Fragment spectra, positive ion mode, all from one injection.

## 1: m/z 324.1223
213.0534	42	C13H9O3+ (C6H9NO lost)
273.0780	13
288.1042	22
304.1478	17
306.1124	999	C19H16NO3+ (H2O lost)
306.1753	14
307.1169	169
308.1111	15
322.1523	40
324.1213	584	C19H18NO4+ (precursor)
Interpretation: Tentative composition C19H18NO4+. RT 127 s.

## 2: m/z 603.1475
123.0433	95	C7H7O2+
139.0346	260	C5H8NaO3+
291.0862	999	C15H15O6+
292.0876	94
313.0683	655
314.0669	87
331.0750	68
351.1089	73	C17H19O8+
601.1325	158
601.1959	65
Interpretation: Tentative composition C30H28NaO12+. Another ion of the same compound would help confirm this. RT 127 s.

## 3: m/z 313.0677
105.0289	129	C5H6NaO+
149.0579	999
150.0484	53
150.0684	49
211.0671	36
223.0605	46	C11H11O5+ (C4H3NaO lost)
252.0322	40
252.1656	39
266.1840	44
313.0636	63	C15H14NaO6+ (precursor)
Interpretation: Tentatively epicatechin, Oc1cc(O)c2c(c1)OC(c1ccc(O)c(O)c1)C(O)C2 or a related isomer (C15H14O6, [M+Na]+). Another ion of the same compound would help confirm this. RT 128 s.

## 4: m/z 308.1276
187.0743	21	C12H11O2+ (C7H7NO lost)
195.0840	13
197.0603	15	C13H9O2+ (C6H9NO lost)
215.0680	235	C13H11O3+ (C6H7N lost)
221.1208	15
232.0728	16	C16H10NO+ (C3H8O2 lost)
263.1052	20	C18H15O2+ (CH3NO lost)
268.0707	17
278.0808	13	C17H12NO3+ (C2H6 lost)
308.1301	999	C19H18NO3+ (precursor)
Interpretation: Tentative composition C19H18NO3+. RT 133 s.

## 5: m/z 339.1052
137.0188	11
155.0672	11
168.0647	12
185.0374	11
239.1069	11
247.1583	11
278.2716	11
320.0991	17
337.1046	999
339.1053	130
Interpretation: Tentative composition C14H20NaO8+. Another ion of the same compound would help confirm this. Much of the strong signal is not assigned to this ion. RT 142 s.

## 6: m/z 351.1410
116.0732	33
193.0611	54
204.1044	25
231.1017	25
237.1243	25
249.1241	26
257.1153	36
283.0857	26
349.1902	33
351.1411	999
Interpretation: Tentative composition C18H23O7+. This scan alone may not settle the call. RT 147 s.

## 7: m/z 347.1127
199.0709	134
227.0708	999	C14H11O3+ (C4H8O4 lost)
241.0823	154	C15H13O3+ (C3H6O4 lost)
251.0727	309
265.0891	129
293.0806	153	C18H13O4+ (3 H2O lost)
311.0881	216	C18H15O5+ (2 H2O lost)
312.1061	90
329.1028	422	C18H17O6+ (H2O lost)
347.1129	121	C18H19O7+ (precursor)
Interpretation: Ion C18H19O7+, likely [M+H]+ of C18H18O7; structure open. RT 150 s.
Structure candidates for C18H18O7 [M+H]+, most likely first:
  0.15 CCCC1OC(CC(=O)O)CC23OC12C(=O)c1c(O)cccc1C3=O
  0.04 O=C(O)CCCC1=C(CCCC(=O)O)C(=O)c2c(O)cccc2C1=O
  0.03 CCCC1OC2CC(=O)OC2C2C(=O)c3cccc(O)c3C(=O)C12O (in silico)
  0.78 other

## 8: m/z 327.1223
211.0739	999	C14H11O2+ (C5H8O3 lost)
212.0759	195
225.0902	545	C15H13O2+ (C4H6O3 lost)
226.0932	146
263.1051	217	C18H15O2+ (CH2O2 + H2O lost)
267.1013	124	C17H15O3+ (C2H4O2 lost)
273.0898	102	C19H13O2+ (3 H2O lost)
291.1046	157
309.1122	448	C19H17O4+ (H2O lost)
310.1156	98
Interpretation: Ion C19H19O5+, likely [M+H]+ of C19H18O5; structure open. RT 154 s.
Structure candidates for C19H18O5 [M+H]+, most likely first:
  0.11 O=C1CCc2ccc(O)c(c2)-c2cc(ccc2O)CCC(=O)C1O
  0.89 other

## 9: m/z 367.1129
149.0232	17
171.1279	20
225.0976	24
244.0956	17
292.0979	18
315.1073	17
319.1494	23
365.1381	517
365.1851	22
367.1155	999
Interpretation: Tentative composition C19H20NaO6+. Another ion of the same compound would help confirm this. RT 156 s.

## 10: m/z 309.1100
85.0240	135
103.0353	233
127.0347	454
145.0457	482
211.0729	999	C14H11O2+ (C5H6O2 lost)
212.0778	243
225.0901	475	C15H13O2+ (C4H4O2 lost)
249.0863	139
263.1042	226	C18H15O2+ (CH2O2 lost)
291.1017	145	C19H15O3+ (H2O lost)
Interpretation: Tentative composition C19H17O4+. This scan alone may not settle the call. RT 157 s.

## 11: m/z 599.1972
156.0085	165
283.1537	171	C15H23O5+
285.0194	999
286.0278	222
287.0177	266
295.1330	132	C19H19O3+
313.1413	243	C19H21O4+
337.1064	217
461.1480	255	C16H29O15+ (C11H6 lost)
563.1829	252
Interpretation: Tentatively Phloretin + C-Hex, C-Hex, O=C(CCc1ccc(O)cc1)c1c(O)c(C2OC(CO)C(O)C(O)C2O)c(O)c(C2OC(CO)C(O)C(O)C2O)c1O or a related isomer (C27H34O15, [M+H]+). RT 157 s.
Structure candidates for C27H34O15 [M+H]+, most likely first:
  0.43 Phloretin + C-Hex, C-Hex, O=C(CCc1ccc(O)cc1)c1c(O)c(C2OC(CO)C(O)C(O)C2O)c(O)c(C2OC(CO)C(O)C(O)C2O)c1O
  0.15 O=C(CCc1cc(C2OC(CO)C(O)C(O)C2O)c(O)c(C2OC(CO)C(O)C(O)C2O)c1)c1c(O)cc(O)cc1O
  0.08 O=C(CCc1ccc(O)c(C2OC(CO)C(O)C(O)C2O)c1C1OC(CO)C(O)C(O)C1O)c1c(O)cc(O)cc1O
  0.34 other

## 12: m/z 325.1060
199.0693	125
211.0737	999	C14H11O2+ (C5H6O3 lost)
212.0773	145
225.0844	123
253.0814	99
267.1026	135	C17H15O3+ (C2H2O2 lost)
303.1035	95
309.1125	210
323.1516	103
325.1070	164	C19H17O5+ (precursor)
Interpretation: Tentative composition C19H17O5+. RT 158 s.

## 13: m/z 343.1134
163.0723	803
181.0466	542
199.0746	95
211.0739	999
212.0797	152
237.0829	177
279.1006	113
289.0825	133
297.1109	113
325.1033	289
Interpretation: Mass differences fit H2O to 325.1033, 3 H2O to 289.0825. RT 159 s.

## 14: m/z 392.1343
106.0235	273
124.0328	421
125.0551	267
208.0566	101
250.0677	347
251.0778	113
268.0786	845	C12H14NO6+ (C7H8O2 lost)
346.0942	183	C17H16NO7+ (C2H6O lost)
348.0779	90
392.1356	999	C19H22NO8+ (precursor)
Interpretation: Tentative composition C19H22NO8+. Another ion of the same compound would help confirm this. RT 166 s.

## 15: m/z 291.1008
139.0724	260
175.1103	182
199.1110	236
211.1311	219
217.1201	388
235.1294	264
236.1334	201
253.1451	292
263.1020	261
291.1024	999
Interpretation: Tentative composition C19H15O3+. This scan alone may not settle the call. Much of the strong signal is not assigned to this ion. RT 167 s.

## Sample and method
Organism: Homo sapiens
Acquired on: maXis
Study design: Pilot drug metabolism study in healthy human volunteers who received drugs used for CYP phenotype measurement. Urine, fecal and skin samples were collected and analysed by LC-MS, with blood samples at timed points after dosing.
Clinical group: healthy
Material: skin
Data set: DrugMetabolism
Keywords: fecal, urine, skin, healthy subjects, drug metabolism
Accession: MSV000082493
